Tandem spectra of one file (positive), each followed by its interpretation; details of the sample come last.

{"id": 1, "precursorMz": 800.6215, "ms2": [[125.0004,10],[184.0723,100],[185.0756,16],[186.0797,7],[195.0036,6,"C5H8O6P+"],[325.2770,5],[796.5358,5],[796.6174,23],[797.6219,17],[798.6244,12]]}
Likely formula C45H86NO8P ([M+H]+, ion C45H87NO8P+). A better scan would help confirm this. Retention 11.9 min.

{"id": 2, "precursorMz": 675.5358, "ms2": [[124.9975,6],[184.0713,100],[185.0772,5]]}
Likely formula C37H75N2O6P ([M+H]+, ion C37H76N2O6P+). Retention 12.5 min.

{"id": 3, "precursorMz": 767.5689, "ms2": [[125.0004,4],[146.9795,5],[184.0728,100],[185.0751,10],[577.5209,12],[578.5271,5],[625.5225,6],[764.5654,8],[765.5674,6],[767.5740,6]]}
A weak lead: SM 38:5;O3, C43H79N2O7P, [M+H]+. Retention 15.9 min.

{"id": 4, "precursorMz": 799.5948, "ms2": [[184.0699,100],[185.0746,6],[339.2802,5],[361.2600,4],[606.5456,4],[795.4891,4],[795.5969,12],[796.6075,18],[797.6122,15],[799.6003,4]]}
Ion formula probably C44H84N2O8P+. This ion alone may not settle the call. Retention 12.1 min.

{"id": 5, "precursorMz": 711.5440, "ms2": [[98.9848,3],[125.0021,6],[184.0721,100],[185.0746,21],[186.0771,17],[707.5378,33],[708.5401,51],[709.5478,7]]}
Ion formula probably C40H76N2O6P+. A better scan would help confirm this. Retention 16.4 min.

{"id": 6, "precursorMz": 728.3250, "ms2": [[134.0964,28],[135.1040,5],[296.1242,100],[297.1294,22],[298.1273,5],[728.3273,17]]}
Formula candidates: C38H50NO13+ (100% of fragment height). Fragments with one fitting formula: 134.0964 C9H12N+. Retention 5.5 min.

{"id": 7, "precursorMz": 782.5764, "ms2": [[125.0008,4],[146.9833,7,"C4H4O4P+"],[184.0749,100],[185.0763,5],[575.5096,3],[780.5573,8],[782.5751,26,"precursor"]]}
Ion formula probably C44H81NO8P+. Likely class: Glycerophospholipids. Retention 17.0 min.

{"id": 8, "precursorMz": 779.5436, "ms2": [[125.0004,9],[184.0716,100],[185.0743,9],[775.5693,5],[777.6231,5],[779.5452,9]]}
Ion formula probably C44H77NO8P+. The selected precursor is its M+1 isotope peak. Retention 11.8 min.

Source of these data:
Species: Homo sapiens
Acquired on: maXis
Study design: Explanted lungs from three cystic fibrosis patients were sectioned and the tissue pieces extracted for untargeted LC-MS/MS metabolomics. The aim was to map the chemical environments, including drugs and microbial metabolites, within and between lungs.
Clinical group: cystic fibrosis
Extract: ethyl acetate:methanol:water 2:2:1
Material: lung tissue
Study: Cystic Fibrosis Human lung tissue
MassIVE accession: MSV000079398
